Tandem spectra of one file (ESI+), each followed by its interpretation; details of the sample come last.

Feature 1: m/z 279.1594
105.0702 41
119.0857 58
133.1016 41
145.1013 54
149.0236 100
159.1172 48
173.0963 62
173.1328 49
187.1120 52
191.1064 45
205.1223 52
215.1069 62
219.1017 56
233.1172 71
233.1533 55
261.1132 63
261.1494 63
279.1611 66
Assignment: Neutral losses: H2O to 261.1494, CH2O2 to 233.1533, C2H6O to 233.1172, C6H10O4 to 133.1016. Low-mass fragments fit 173.1328 C13H17+, 159.1172 C12H15+, 145.1013 C11H13+, 133.1016 C10H13+, 119.0857 C9H11+, 105.0702 C8H9+. No formula scored well. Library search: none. Retention 0.2 min.

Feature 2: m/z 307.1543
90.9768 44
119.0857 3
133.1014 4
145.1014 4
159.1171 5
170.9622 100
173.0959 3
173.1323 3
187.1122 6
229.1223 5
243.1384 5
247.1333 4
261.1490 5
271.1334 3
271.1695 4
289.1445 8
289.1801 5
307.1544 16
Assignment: Ion C17H23O5+, likely [M+H]+ of C17H22O5; structure open. Much of the strong signal is not assigned to this ion. Retention 0.6 min.

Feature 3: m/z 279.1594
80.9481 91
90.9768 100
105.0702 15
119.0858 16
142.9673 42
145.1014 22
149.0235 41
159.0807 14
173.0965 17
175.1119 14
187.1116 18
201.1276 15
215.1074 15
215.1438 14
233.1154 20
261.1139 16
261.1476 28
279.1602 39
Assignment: Ion formula C16H23O4+; adduct and structure open. Retention 0.6 min.
Peaks: 279.1602: C16H23O4+ (precursor); 261.1476: C16H21O3+; 215.1438: C15H19O+; 215.1074: C14H15O2+; 201.1276: C14H17O+; 187.1116: C13H15O+; 175.1119: C12H15O+; 173.0965: C12H13O+; 159.0807: C11H11O+; 149.0235: C8H5O3+; 145.1014: C11H13+; 119.0858: C9H11+; 105.0702: C8H9+

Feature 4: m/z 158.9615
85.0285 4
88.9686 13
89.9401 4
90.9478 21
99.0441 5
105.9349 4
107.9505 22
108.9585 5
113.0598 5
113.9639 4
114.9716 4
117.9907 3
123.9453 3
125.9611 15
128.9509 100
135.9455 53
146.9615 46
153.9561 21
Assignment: Likely inorganic or metal-containing ion. Retention 0.5 min.

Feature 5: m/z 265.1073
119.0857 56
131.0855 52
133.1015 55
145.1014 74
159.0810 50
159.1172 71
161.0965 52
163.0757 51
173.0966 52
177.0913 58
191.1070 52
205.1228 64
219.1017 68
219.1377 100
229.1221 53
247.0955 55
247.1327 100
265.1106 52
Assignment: Ion formula probably C14H17O5+. Retention 0.1 min.
Peaks: 219.1017: C13H15O3+; 191.1070: C12H15O2+; 177.0913: C11H13O2+; 173.0966: C12H13O+; 163.0757: C10H11O2+; 161.0965: C11H13O+; 159.1172: C12H15+; 159.0810: C11H11O+; 145.1014: C11H13+; 133.1015: C10H13+; 131.0855: C10H11+; 119.0857: C9H11+

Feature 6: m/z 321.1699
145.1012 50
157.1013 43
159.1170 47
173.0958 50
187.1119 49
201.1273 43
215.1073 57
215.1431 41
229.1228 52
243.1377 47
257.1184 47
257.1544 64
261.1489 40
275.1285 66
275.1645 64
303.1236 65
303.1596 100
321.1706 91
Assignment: Ion C18H25O5+, likely [M+H]+ of C18H24O5; structure open. Retention 0.4 min.
Peaks: 321.1706: C18H25O5+ (precursor); 303.1596: C18H23O4+; 275.1645: C17H23O3+; 275.1285: C16H19O4+; 261.1489: C16H21O3+; 257.1544: C17H21O2+; 257.1184: C16H17O3+; 243.1377: C16H19O2+; 229.1228: C15H17O2+; 215.1431: C15H19O+; 215.1073: C14H15O2+; 201.1273: C14H17O+; 187.1119: C13H15O+; 173.0958: C12H13O+; 159.1170: C12H15+; 157.1013: C12H13+; 145.1012: C11H13+

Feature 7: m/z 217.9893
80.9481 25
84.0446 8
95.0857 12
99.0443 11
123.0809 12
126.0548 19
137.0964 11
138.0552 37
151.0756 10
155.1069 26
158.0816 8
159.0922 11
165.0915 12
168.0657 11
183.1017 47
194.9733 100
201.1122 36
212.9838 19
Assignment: Likely inorganic or metal-containing ion. This scan alone may not settle the call. Retention 0.6 min.

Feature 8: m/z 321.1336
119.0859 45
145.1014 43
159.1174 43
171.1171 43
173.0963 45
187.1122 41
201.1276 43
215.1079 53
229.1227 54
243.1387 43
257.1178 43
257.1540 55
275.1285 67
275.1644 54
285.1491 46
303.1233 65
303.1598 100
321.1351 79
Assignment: Ion C17H21O6+, likely [M+H]+ of C17H20O6; structure open. Retention 0.1 min.
Peaks: 321.1351: C17H21O6+ (precursor); 303.1233: C17H19O5+; 275.1285: C16H19O4+; 257.1178: C16H17O3+; 243.1387: C16H19O2+; 229.1227: C15H17O2+; 215.1079: C14H15O2+; 201.1276: C14H17O+; 187.1122: C13H15O+; 173.0963: C12H13O+; 171.1171: C13H15+; 159.1174: C12H15+; 145.1014: C11H13+; 119.0859: C9H11+

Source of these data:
MS platform: Q Exactive
Study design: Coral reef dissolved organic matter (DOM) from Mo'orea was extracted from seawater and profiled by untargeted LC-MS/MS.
Run type: blank
Method: Q Exactive LC-MS/MS, PPL extract
Data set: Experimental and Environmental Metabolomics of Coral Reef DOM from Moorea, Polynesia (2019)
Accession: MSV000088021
